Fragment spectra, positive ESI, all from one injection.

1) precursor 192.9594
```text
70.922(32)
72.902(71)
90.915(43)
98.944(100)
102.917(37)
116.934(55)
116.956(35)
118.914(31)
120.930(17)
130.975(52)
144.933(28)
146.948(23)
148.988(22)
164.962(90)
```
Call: Reads as inorganic or metal-containing ion. Confidence 0.80. Observed at 9.5 min.

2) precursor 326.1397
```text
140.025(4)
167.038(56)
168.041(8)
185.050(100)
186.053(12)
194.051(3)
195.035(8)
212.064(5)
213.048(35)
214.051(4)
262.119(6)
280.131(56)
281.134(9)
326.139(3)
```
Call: Best ion formula, uncertain: C19H20NO4+. Some main peaks are unassigned, so the spectrum may be mixed. Observed at 4.6 min.

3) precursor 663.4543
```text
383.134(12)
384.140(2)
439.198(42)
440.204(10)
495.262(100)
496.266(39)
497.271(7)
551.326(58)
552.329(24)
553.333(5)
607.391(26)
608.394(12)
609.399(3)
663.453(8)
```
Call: Ion formula C42H64O4P+; adduct and structure open. This scan alone may not settle the call. Observed at 8.4 min.

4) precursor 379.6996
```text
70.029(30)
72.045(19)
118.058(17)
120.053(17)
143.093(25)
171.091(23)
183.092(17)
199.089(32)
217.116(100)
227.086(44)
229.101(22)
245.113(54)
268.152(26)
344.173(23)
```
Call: Small ions: 143.093 C5H11N4O+. Observed at 3.1 min.

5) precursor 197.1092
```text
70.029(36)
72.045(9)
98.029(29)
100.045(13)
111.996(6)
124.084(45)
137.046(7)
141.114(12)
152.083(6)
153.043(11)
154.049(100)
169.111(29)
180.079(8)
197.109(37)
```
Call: No confident match or formula. Observed at 4.7 min.

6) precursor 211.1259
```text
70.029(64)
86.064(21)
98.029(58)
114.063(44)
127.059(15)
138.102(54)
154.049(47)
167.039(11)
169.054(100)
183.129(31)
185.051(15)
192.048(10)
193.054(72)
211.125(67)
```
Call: Unassigned. Observed at 4.0 min.

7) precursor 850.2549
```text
223.046(20) <C7H11O8+>
281.039(10)
284.997(18) <C6H7NO12+•>
297.071(9)
299.049(32)
341.009(9)
355.061(100)
356.062(32)
357.060(18) <C18H13O8+>
359.020(28)
371.094(30)
372.094(10)
429.082(27) <C21H17O10+>
445.114(11) <C22H21O10+>
```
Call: Best ion formula, uncertain: C42H44NO18+. Another ion of the same compound would help confirm this. Confidence 0.78. Observed at 7.7 min.

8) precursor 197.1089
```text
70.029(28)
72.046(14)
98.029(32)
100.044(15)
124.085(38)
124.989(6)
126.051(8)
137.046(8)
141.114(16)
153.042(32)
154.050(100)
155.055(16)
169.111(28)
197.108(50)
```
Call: Unassigned. Observed at 3.9 min.

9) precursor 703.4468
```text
158.940(6)
226.938(6)
439.198(12)
495.262(68)
496.270(7)
551.325(100) <C32H49NaO4P+ (loss of C10H16O)>
552.331(12)
564.459(5)
607.391(85)
608.397(6)
663.454(45) <C42H64O4P+ (loss of HNaO)>
701.419(15)
703.442(8) <precursor>
```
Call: Best ion formula, uncertain: C42H65NaO5P+. Confidence 0.87. Observed at 8.5 min.

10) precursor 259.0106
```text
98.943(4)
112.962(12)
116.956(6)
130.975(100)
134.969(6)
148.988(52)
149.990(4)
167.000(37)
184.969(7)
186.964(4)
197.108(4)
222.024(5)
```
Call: Reads as inorganic or metal-containing ion. This scan alone may not settle the call. Confidence 0.73. Observed at 4.5 min.

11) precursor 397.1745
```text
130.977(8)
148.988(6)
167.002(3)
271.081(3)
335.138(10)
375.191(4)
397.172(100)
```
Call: Best ion formula, uncertain: C20H26N2NaO5+. This scan alone may not settle the call. Observed at 4.6 min.

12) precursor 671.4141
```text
120.053(7)
195.093(5)
217.116(10)
229.138(7)
244.113(6) <C6H18N3O7+>
245.113(14) <C10H17N2O5+>
263.125(6) <C11H15N6O2+>
279.157(9)
342.173(5)
360.183(14) <C23H24N2O2+•>
376.215(21) <C24H28N2O2+•>
377.219(6)
473.272(100) <C20H37N6O7+ (loss of C15H18)>
474.275(32)
```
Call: Best ion formula, uncertain: C35H55N6O7+. This spectrum alone may not be enough to confirm it. Confidence 0.61. Observed at 3.4 min.

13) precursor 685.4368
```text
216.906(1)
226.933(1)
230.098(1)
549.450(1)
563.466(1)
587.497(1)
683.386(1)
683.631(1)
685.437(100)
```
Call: Ion formula C42H63NaO4P+; adduct and structure open. Another ion of the same compound would help confirm this. Observed at 8.3 min.

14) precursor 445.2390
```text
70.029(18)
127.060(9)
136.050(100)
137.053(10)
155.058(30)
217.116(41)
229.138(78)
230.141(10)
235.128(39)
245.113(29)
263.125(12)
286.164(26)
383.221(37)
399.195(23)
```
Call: Likely magnesium adduct ion: MgC17H38N2O8Na+. Confidence 0.53. Observed at 3.4 min.

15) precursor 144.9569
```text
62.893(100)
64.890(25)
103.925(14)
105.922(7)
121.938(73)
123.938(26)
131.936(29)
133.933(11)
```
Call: Reads as inorganic or metal-containing ion. Confidence 0.80. Observed at 9.2 min.

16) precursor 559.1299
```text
73.011(2) <C3H5S+>
223.047(3)
224.045(2)
225.042(5)
227.036(2)
263.123(5)
283.039(2)
286.993(4)
300.052(3)
301.049(4)
356.056(3)
357.057(6)
358.058(3)
559.130(100) <precursor>
```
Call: Best ion formula, uncertain: C26H25ClN6NaO3S+. This scan alone may not settle the call. Confidence 0.69. Observed at 6.2 min.
Candidates for C26H25ClN6O3S [M+Na]+, with the chance of each: N#CCCN(C1CCCC1)S(=O)(=O)c1ccc(Nc2ncc3c(n2)-c2ccc(Cl)cc2NC(=O)C3)cc1, p=0.08 | [C-]#[N+]CCN(C1CCCC1)S(=O)(=O)c1ccc(Nc2ncc3c(n2)-c2ccc(Cl)cc2NC(=O)C3)cc1, p=0.03 | not listed, p=0.89

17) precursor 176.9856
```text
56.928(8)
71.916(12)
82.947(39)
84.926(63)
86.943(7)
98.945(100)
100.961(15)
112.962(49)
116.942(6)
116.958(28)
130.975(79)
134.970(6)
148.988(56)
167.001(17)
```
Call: Reads as inorganic or metal-containing ion. Confidence 0.80. Observed at 9.6 min.

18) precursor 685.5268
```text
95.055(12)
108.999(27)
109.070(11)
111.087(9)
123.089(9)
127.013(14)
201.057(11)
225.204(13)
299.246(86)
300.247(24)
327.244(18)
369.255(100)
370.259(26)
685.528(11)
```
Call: Unassigned. Observed at 7.1 min.

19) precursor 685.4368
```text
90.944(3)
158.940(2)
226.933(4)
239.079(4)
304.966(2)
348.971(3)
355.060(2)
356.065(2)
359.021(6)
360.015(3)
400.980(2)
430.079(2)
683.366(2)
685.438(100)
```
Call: Ion formula C42H63NaO4P+; adduct and structure open. Another ion of the same compound would help confirm this. Observed at 8.9 min.

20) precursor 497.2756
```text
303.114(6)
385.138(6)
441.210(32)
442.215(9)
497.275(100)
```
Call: Best ion formula, uncertain: C27H37N4O5+. This scan alone may not settle the call. Observed at 5.8 min.

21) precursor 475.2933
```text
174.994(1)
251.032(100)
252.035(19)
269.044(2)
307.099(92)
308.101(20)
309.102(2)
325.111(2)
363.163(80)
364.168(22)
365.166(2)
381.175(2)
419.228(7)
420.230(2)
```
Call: Best ion formula, uncertain: C26H35N8O+. Another ion of the same compound would help confirm this. Some main peaks are unassigned, so the spectrum may be mixed. Observed at 5.7 min.

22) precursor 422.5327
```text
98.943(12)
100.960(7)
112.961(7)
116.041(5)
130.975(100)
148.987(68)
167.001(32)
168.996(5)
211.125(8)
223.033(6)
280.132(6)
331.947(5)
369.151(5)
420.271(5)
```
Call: Reads as inorganic or metal-containing ion. Confidence 0.80. Observed at 4.3 min.

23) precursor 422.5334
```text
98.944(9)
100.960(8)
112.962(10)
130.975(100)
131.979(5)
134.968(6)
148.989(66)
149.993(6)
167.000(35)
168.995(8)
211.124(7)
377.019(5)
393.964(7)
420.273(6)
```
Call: Reads as inorganic or metal-containing ion. Confidence 0.80. Observed at 4.9 min.

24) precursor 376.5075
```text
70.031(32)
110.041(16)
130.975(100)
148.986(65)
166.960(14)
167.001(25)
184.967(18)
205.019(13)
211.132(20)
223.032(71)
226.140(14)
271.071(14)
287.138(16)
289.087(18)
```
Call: Reads as inorganic or metal-containing ion. This scan alone may not settle the call. Confidence 0.78. Observed at 4.3 min.

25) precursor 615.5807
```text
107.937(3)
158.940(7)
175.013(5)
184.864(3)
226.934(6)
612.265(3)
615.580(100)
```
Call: Reads as inorganic or metal-containing ion. Confidence 0.80. Observed at 9.0 min.

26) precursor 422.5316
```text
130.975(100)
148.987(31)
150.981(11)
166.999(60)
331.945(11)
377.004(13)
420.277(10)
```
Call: Reads as inorganic or metal-containing ion. Confidence 0.80. Observed at 5.5 min.

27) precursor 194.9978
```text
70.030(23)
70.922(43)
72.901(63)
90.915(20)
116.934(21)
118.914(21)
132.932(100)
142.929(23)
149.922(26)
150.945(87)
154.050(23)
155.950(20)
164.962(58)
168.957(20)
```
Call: Reads as inorganic or metal-containing ion. Confidence 0.80. Observed at 9.6 min.

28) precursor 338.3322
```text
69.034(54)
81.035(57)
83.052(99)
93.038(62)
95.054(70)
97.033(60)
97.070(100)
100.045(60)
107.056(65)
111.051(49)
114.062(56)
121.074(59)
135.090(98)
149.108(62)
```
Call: Small ions: 69.034 C4H5O+. Observed at 6.8 min.

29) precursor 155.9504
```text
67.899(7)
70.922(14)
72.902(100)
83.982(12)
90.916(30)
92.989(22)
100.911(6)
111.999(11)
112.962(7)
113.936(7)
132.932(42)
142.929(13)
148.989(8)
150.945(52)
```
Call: Reads as inorganic or metal-containing ion. Confidence 0.80. Observed at 9.5 min.

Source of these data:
Source given for the study: Skin microbe isolates
Instrument: impact HD
Setting: human skin isolate
Material: culture extract of skin isolate
Extract: SPE HLB, 100% MeOH elution
Medium: TSB
Data set: Human Skin Microbiome Isolates
